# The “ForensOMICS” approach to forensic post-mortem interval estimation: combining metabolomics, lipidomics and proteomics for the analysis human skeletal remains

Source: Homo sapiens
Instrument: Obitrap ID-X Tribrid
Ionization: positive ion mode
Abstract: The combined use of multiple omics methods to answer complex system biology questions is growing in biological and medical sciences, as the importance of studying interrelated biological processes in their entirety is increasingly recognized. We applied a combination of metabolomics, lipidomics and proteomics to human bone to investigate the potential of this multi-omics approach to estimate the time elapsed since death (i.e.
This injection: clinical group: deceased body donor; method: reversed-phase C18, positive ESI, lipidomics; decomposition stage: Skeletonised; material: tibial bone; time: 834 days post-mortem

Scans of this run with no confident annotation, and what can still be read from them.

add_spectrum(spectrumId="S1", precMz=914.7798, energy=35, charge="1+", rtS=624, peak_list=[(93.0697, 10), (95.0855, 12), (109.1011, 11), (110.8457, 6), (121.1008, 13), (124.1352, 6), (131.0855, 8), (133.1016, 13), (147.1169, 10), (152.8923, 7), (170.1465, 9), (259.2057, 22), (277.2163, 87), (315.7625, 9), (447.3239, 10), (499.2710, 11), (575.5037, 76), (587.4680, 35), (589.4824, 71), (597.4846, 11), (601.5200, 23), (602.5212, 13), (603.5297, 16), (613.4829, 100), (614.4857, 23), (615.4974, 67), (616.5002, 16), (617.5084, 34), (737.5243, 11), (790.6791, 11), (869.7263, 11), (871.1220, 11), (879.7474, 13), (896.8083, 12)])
Best ion formula, uncertain: C57H104NO7+.
Peak formulas, by exact mass: 615.4974 C39H67O5+; 613.4829 C39H65O5+; 601.5200 C39H69O4+; 589.4824 C37H65O5+; 587.4680 C37H63O5+; 575.5037 C37H67O4+; 277.2163 C18H29O2+; 259.2057 C18H27O+; 147.1169 C11H15+; 131.0855 C10H11+; 121.1008 C9H13+; 109.1011 C8H13+; 95.0855 C7H11+; 93.0697 C7H9+

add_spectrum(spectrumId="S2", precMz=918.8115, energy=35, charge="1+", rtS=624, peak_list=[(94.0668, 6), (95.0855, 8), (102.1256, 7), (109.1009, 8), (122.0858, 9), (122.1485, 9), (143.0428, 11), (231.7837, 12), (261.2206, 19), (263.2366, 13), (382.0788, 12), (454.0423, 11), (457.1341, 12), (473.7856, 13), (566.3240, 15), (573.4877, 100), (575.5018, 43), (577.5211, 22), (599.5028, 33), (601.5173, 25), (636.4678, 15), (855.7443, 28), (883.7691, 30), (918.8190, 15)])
Likely formula C57H104O7 ([M+NH4]+, ion C57H108NO7+). This scan alone may not settle the call.
Peak formulas, by exact mass: 918.8190 C57H108NO7+ (precursor); 855.7443 C55H99O6+ (loss of C2H9NO); 601.5173 C39H69O4+; 575.5018 C37H67O4+; 573.4877 C37H65O4+; 263.2366 C18H31O+; 261.2206 C18H29O+; 109.1009 C8H13+; 95.0855 C7H11+

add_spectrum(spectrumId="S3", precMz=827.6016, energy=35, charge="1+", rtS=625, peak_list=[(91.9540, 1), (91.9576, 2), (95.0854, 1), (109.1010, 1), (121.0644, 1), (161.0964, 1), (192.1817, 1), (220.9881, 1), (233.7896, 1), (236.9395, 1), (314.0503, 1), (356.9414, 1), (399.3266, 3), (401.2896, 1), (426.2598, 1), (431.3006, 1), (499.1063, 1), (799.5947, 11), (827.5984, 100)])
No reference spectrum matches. Formula: undetermined. Small ions: 121.0644 C8H9O+, 109.1010 C8H13+, 95.0854 C7H11+.

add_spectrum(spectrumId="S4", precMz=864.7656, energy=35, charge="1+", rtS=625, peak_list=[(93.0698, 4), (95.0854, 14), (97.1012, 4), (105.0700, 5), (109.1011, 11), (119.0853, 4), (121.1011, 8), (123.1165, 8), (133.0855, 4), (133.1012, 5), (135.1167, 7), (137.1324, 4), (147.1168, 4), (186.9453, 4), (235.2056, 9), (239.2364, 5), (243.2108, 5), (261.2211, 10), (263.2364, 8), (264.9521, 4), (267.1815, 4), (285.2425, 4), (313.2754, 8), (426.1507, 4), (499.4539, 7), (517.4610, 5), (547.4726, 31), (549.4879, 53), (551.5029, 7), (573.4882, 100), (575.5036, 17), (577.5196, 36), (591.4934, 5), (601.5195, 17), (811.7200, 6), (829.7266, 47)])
The ion is C53H102NO7+. Class: Glycerolipids.
Peak formulas, by exact mass: 829.7266 C53H97O6+ (loss of H2O + NH3); 811.7200 C53H95O5+ (loss of 2 H2O + NH3); 577.5196 C37H69O4+; 575.5036 C37H67O4+; 551.5029 C35H67O4+; 549.4879 C35H65O4+; 547.4726 C35H63O4+; 517.4610 C34H61O3+; 285.2425 C17H33O3+; 263.2364 C18H31O+; 261.2211 C18H29O+; 243.2108 C18H27+; 239.2364 C16H31O+; 235.2056 C16H27O+; 147.1168 C11H15+; 137.1324 C10H17+; 135.1167 C10H15+; 123.1165 C9H15+; 121.1011 C9H13+; 119.0853 C9H11+; 109.1011 C8H13+; 105.0700 C8H9+; 95.0854 C7H11+; 93.0698 C7H9+

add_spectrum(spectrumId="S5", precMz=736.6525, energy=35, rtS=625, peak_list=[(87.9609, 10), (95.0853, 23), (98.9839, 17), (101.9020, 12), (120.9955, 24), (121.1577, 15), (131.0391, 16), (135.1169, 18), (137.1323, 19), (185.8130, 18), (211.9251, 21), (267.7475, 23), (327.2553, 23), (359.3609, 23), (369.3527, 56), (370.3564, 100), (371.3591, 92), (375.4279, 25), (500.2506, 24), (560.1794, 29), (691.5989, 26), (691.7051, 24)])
Best ion formula, uncertain: C49H84NO3+. The selected precursor is its M+2 isotope peak.

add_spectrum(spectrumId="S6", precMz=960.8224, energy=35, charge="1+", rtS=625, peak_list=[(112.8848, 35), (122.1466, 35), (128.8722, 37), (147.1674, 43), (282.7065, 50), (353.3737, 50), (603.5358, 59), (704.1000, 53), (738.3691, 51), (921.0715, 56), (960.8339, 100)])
Best ion formula, uncertain: C59H110NO8+. This scan alone may not settle the call. Some main peaks are unassigned, so the spectrum may be mixed.

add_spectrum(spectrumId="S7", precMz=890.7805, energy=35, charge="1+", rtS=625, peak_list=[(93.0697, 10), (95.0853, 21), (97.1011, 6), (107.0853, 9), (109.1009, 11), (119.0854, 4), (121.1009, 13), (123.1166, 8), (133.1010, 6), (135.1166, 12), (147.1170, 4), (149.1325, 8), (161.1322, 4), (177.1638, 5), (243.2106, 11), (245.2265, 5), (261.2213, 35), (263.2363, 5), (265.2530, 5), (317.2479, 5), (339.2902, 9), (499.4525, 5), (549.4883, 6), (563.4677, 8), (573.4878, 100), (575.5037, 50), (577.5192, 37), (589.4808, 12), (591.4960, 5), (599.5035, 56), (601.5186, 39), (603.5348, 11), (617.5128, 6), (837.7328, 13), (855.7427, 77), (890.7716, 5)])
Likely formula C55H100O7 ([M+NH4]+, ion C55H104NO7+). Class: Glycerolipids.
Peak formulas, by exact mass: 890.7716 C55H104NO7+ (precursor); 855.7427 C55H99O6+ (loss of H2O + NH3); 837.7328 C55H97O5+ (loss of 2 H2O + NH3); 617.5128 C39H69O5+; 603.5348 C39H71O4+; 601.5186 C39H69O4+; 591.4960 C37H67O5+; 589.4808 C37H65O5+; 577.5192 C37H69O4+; 575.5037 C37H67O4+; 573.4878 C37H65O4+; 563.4677 C35H63O5+; 549.4883 C35H65O4+; 499.4525 C34H59O2+; 339.2902 C21H39O3+; 317.2479 C21H33O2+; 265.2530 C18H33O+; 263.2363 C18H31O+; 261.2213 C18H29O+; 245.2265 C18H29+; 243.2106 C18H27+; 177.1638 C13H21+; 161.1322 C12H17+; 149.1325 C11H17+; 147.1170 C11H15+; 135.1166 C10H15+; 123.1166 C9H15+; 121.1009 C9H13+; 119.0854 C9H11+; 109.1009 C8H13+; 107.0853 C8H11+; 97.1011 C7H13+; 95.0853 C7H11+; 93.0697 C7H9+

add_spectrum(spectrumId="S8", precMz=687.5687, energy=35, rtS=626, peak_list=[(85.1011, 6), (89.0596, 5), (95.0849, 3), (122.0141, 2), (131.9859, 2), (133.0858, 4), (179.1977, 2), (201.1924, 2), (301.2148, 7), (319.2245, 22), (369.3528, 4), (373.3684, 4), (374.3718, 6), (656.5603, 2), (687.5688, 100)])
Probably CE 18:2;O, C45H76O3, as [M+Na]+. Another ion of the same compound would help confirm this.
Peak formulas, by exact mass: 687.5688 C45H76NaO3+ (precursor); 373.3684 C23H49O3+; 319.2245 C18H32NaO3+; 95.0849 C7H11+; 85.1011 C6H13+

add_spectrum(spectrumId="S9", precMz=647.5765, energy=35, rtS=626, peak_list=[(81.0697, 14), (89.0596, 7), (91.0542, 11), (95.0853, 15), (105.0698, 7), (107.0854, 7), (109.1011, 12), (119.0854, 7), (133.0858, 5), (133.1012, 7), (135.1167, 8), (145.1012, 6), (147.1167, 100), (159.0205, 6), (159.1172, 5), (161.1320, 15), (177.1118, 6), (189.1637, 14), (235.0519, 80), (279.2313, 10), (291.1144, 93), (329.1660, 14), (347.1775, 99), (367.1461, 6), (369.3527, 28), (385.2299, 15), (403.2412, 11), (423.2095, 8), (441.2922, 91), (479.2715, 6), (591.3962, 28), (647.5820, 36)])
Best ion formula, uncertain: C45H75O2+. This scan alone may not settle the call. The spectrum may be mixed.

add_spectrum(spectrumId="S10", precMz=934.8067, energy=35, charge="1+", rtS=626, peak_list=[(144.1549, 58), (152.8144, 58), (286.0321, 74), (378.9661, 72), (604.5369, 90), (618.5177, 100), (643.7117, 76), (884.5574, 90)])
Best ion formula, uncertain: C57H108NO8+. This scan alone may not settle the call.

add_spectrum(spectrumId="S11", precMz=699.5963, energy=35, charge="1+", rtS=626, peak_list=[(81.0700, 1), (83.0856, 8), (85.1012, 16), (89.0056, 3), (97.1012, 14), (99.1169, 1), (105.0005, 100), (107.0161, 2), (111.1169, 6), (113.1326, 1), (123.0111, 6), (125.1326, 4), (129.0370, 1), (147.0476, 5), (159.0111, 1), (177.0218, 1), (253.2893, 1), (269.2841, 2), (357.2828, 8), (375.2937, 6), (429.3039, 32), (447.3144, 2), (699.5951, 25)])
Best ion formula, uncertain: C42H83O5S+.
Structure candidates for C42H82O5S [M+H]+, most likely first: octadecyl 3-(3-octadecoxy-3-oxopropyl)sulfinylpropanoate, CCCCCCCCCCCCCCCCCCOC(=O)CCS(=O)CCC(=O)OCCCCCCCCCCCCCCCCCC: 0.23; CC(C)CCCCCCCCCCCCCCCOC(=O)CC[S+]([O-])CCC(=O)OCCCCCCCCCCCCCCCC(C)C (in silico): 0.03; none of these: 0.74
Peak formulas, by exact mass: 699.5951 C42H83O5S+ (precursor); 429.3039 C24H45O4S+; 375.2937 C21H43O3S+; 357.2828 C21H41O2S+; 147.0476 C6H11O2S+; 123.0111 C3H7O3S+; 111.1169 C8H15+; 105.0005 C3H5O2S+; 97.1012 C7H13+; 85.1012 C6H13+; 83.0856 C6H11+

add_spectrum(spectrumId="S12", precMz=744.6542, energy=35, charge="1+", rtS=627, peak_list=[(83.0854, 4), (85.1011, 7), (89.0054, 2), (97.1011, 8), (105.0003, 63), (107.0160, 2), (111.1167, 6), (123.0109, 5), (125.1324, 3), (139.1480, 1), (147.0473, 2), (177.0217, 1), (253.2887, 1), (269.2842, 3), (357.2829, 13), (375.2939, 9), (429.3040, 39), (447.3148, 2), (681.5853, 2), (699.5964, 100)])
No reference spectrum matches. Ranked ion formulas (unconfirmed): C44H90NO5S+ 0.13. Neutral losses: C2H7N to 699.5964. Small ions: 111.1167 C8H15+, 97.1011 C7H13+, 85.1011 C6H13+.

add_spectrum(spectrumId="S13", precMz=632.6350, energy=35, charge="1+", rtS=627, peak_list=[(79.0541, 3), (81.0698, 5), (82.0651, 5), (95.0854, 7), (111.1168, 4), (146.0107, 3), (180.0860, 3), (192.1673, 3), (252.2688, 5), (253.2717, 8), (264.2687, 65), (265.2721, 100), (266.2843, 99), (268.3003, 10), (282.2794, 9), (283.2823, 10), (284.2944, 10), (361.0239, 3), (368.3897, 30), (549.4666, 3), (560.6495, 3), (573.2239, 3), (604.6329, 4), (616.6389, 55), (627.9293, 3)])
The ion is C42H82NO2+.
Peak formulas, by exact mass: 368.3897 C24H50NO+; 284.2944 C18H38NO+; 282.2794 C18H36NO+; 268.3003 C18H38N+; 266.2843 C18H36N+; 264.2687 C18H34N+; 252.2688 C17H34N+; 95.0854 C7H11+; 82.0651 C5H8N+; 81.0698 C6H9+

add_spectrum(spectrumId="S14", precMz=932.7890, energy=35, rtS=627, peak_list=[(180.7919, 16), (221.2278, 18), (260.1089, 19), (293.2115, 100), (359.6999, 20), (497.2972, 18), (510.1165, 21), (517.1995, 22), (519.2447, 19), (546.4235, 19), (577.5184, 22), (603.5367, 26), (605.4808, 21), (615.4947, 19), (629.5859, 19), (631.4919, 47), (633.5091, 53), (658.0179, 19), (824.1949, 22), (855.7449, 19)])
Best ion formula, uncertain: C57H106NO8+.
Peak formulas, by exact mass: 855.7449 C55H99O6+ (loss of C2H7NO2); 633.5091 C39H69O6+; 631.4919 C39H67O6+; 629.5859 C42H77O3+; 603.5367 C39H71O4+; 577.5184 C37H69O4+; 497.2972 C26H43NO8+•; 293.2115 C18H29O3+

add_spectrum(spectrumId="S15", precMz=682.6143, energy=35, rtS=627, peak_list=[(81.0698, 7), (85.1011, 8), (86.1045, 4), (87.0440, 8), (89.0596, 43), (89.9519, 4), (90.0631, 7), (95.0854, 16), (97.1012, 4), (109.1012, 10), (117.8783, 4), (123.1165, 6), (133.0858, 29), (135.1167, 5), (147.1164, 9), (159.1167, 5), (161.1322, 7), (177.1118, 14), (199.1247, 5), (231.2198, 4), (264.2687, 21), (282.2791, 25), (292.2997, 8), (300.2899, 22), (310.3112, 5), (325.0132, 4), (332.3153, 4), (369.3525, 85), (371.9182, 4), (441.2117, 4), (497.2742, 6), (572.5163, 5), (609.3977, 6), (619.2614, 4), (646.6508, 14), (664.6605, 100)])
The ion is C45H80NO3+. Class: Steroids and steroid derivatives. This scan alone may not settle the call. The spectrum may be mixed.
Peak formulas, by exact mass: 369.3525 C27H45+; 332.3153 C19H42NO3+; 310.3112 C20H40NO+; 300.2899 C18H38NO2+; 292.2997 C20H38N+; 282.2791 C18H36NO+; 264.2687 C18H34N+; 161.1322 C12H17+; 159.1167 C12H15+; 147.1164 C11H15+; 135.1167 C10H15+; 123.1165 C9H15+; 109.1012 C8H13+; 97.1012 C7H13+; 95.0854 C7H11+; 87.0440 C4H7O2+; 85.1011 C6H13+; 81.0698 C6H9+
